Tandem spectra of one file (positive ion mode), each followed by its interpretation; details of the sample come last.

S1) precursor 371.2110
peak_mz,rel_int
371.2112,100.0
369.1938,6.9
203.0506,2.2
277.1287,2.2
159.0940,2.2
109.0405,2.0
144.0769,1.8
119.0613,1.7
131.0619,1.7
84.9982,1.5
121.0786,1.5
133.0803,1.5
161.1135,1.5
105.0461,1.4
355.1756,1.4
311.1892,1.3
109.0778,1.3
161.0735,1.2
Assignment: Losses from the precursor: C2H4O2 to 311.1892. Fragments with one fitting formula: 144.0769 C5H10N3O2+. Elutes at 5.1 min.

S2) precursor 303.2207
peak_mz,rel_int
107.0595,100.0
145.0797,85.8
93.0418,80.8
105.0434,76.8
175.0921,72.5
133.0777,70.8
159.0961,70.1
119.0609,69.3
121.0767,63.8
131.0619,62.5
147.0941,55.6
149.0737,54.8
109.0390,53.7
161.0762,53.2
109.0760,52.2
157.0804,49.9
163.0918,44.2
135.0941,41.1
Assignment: Unknown. Elutes at 5.1 min.

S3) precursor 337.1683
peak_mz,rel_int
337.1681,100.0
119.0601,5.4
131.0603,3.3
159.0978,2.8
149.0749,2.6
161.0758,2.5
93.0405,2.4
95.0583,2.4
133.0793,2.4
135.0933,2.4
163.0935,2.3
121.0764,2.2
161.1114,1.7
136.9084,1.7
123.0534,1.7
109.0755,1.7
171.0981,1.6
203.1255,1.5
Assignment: Fragments with one fitting formula: 131.0603 C8H7N2+, 119.0601 C7H7N2+, 109.0755 C6H9N2+. Elutes at 5.1 min.

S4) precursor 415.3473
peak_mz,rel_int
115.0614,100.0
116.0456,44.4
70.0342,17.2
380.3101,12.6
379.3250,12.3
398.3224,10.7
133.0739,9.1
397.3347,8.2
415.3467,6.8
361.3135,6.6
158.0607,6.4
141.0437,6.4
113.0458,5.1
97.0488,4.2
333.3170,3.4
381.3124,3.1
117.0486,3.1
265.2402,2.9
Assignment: Losses from the precursor: H2O + NH3 to 380.3101, 2 H2O to 379.3250. Elutes at 5.1 min.

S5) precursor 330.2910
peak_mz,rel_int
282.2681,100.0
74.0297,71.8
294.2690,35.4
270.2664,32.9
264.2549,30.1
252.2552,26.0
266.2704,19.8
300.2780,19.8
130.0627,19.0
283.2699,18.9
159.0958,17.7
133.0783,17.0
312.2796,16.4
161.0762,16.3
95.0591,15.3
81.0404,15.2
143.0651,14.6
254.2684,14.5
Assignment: Losses from the precursor: H2O to 312.2796, 2 H2O to 294.2690. Elutes at 5.2 min.

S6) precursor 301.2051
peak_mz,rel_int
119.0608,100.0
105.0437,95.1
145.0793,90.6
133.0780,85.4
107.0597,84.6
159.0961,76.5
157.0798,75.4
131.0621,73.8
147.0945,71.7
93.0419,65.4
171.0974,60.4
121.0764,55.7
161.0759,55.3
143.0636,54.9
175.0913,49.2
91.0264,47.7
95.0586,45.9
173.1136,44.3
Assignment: No annotation. Elutes at 5.2 min.

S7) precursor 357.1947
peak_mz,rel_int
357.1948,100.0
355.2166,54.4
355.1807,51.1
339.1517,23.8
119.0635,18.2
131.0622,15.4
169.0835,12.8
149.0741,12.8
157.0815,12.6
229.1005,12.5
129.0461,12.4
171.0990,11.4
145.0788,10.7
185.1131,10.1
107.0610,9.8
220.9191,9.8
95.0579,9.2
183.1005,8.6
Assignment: No annotation. Elutes at 5.2 min.

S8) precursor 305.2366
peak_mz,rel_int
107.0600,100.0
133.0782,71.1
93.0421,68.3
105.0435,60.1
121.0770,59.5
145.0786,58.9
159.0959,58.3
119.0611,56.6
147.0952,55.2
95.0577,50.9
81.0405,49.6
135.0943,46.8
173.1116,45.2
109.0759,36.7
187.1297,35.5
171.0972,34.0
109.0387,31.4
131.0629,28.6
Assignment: Unknown. Elutes at 5.3 min.

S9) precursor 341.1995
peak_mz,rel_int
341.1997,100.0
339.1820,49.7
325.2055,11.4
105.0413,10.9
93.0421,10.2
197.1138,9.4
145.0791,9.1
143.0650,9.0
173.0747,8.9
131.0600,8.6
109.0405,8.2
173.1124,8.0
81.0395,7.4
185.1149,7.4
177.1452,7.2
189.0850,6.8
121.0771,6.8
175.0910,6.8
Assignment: Fragments with one fitting formula: 131.0600 C8H7N2+. Elutes at 5.3 min.

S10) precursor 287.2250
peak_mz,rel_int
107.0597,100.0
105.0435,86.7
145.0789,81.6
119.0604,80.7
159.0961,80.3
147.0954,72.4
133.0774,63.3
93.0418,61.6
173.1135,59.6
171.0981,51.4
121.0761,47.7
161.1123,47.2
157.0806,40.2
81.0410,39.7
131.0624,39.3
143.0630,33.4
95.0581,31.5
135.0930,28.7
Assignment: No annotation. Elutes at 5.3 min.

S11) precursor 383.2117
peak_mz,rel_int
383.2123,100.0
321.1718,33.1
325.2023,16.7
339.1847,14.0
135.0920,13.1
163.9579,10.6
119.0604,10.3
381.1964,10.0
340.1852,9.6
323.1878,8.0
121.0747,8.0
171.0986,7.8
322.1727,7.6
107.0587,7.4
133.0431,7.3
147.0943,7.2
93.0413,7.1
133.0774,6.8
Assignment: Fragments with one fitting formula: 135.0920 C8H11N2+, 119.0604 C7H7N2+. Elutes at 5.4 min.

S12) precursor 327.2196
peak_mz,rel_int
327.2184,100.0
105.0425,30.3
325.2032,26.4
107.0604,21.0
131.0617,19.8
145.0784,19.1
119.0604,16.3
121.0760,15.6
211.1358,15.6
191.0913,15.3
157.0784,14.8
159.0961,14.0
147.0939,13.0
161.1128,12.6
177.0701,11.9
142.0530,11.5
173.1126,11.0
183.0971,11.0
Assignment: Fragments with one fitting formula: 119.0604 C7H7N2+, 107.0604 C6H7N2+. Elutes at 5.4 min.

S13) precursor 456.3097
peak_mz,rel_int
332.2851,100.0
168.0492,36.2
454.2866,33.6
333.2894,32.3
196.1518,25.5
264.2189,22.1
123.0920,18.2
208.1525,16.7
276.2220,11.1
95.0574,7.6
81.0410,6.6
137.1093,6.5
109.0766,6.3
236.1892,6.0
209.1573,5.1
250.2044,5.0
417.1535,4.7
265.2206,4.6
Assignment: Fragments with one fitting formula: 123.0920 C7H11N2+, 109.0766 C6H9N2+. Elutes at 5.4 min.

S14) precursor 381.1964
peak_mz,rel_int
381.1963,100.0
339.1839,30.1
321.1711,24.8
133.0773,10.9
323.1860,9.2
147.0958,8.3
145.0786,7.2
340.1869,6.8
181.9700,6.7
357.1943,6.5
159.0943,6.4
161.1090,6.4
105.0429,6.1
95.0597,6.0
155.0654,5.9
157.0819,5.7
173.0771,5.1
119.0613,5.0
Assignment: Tentative composition C19H22FN8+. This scan alone may not settle the call. Elutes at 5.5 min.

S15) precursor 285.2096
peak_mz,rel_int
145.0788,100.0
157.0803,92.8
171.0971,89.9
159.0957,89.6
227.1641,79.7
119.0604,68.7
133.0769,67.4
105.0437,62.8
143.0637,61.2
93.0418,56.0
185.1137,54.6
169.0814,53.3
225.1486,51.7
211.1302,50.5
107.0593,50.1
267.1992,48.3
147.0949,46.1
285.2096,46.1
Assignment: Losses from the precursor: H2O to 267.1992. Elutes at 5.5 min.

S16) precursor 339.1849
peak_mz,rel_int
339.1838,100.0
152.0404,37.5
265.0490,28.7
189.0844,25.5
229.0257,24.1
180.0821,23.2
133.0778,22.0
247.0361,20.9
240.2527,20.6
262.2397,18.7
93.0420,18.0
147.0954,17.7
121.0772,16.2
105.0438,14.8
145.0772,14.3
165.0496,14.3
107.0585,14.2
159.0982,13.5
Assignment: Unknown. Elutes at 5.7 min.

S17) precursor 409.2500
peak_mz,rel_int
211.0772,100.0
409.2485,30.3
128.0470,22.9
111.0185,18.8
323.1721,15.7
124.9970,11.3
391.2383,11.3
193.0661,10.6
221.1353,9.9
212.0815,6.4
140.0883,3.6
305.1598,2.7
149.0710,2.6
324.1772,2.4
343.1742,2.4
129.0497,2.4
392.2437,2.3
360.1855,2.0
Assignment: Losses from the precursor: H2O to 391.2383. Tentative composition C25H33N2O3+. Elutes at 5.7 min.

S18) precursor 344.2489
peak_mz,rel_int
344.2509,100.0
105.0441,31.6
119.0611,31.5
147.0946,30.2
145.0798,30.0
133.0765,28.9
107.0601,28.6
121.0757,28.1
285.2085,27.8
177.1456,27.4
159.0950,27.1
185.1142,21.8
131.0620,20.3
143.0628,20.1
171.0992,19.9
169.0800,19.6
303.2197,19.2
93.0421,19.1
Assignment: Fragments with one fitting formula: 107.0601 C6H7N2+. Elutes at 5.7 min.

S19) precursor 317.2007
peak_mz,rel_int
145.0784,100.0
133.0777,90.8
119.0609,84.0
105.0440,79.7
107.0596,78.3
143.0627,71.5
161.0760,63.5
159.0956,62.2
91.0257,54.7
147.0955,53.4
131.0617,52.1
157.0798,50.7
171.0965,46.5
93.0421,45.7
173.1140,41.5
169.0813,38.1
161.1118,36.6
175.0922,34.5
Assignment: Fragments with one fitting formula: 119.0609 C7H7N2+. Elutes at 5.8 min.

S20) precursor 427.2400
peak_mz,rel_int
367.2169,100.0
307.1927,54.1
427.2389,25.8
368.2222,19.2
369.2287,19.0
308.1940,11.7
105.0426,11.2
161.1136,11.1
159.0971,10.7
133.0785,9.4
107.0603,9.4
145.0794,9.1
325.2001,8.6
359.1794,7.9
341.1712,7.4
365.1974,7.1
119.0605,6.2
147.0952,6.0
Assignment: Losses from the precursor: C2H4O2 to 367.2169. Fragments with one fitting formula: 119.0605 C7H7N2+, 107.0603 C6H7N2+. Elutes at 5.8 min.

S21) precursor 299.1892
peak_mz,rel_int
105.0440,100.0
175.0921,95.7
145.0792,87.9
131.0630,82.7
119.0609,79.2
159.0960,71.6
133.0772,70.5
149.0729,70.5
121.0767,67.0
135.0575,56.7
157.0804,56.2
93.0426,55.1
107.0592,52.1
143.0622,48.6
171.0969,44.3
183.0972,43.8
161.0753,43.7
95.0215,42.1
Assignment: Unassigned. Elutes at 5.8 min.

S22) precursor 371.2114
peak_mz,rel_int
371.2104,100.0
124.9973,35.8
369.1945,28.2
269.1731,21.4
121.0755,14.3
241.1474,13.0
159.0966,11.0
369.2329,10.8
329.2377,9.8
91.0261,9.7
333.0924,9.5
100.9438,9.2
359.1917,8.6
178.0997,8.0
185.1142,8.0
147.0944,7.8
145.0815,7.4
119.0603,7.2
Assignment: Fragments with one fitting formula: 119.0603 C7H7N2+. Elutes at 5.8 min.

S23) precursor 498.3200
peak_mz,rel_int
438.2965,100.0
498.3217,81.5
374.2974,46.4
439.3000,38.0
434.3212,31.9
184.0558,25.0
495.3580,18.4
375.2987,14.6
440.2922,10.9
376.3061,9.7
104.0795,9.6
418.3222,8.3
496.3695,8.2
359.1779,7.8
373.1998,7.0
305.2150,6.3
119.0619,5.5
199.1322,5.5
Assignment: Tentative composition C28H45NNaO5+. Elutes at 5.9 min.

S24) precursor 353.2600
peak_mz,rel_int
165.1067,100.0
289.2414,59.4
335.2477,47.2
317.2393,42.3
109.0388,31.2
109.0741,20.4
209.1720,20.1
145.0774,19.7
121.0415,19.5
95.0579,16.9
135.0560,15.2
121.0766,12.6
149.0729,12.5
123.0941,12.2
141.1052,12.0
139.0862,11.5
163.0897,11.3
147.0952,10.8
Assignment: Losses from the precursor: H2O to 335.2477, 2 H2O to 317.2393. Fragments with one fitting formula: 139.0862 C7H11N2O+. Elutes at 5.9 min.

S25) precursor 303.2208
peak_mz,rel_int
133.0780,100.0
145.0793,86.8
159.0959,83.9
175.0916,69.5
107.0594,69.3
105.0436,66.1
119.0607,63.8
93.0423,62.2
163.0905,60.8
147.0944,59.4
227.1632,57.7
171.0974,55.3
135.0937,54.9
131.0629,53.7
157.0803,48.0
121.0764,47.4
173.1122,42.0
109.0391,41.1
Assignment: Unknown. Elutes at 5.9 min.

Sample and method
Species: Sarcophyton trocheliophorum
Mass spectrometer: maXis
Run details: material: soft coral crude extract; extract: dichloromethane-methanol (1:1); latitude and longitude as deposited: 7.26 N, 134.52 E; method: C18 reverse phase, ESI positive, maXis; setting: Short Drop-Off, outer slope
Project: Sarcophyton coral samples from Palau
Accession: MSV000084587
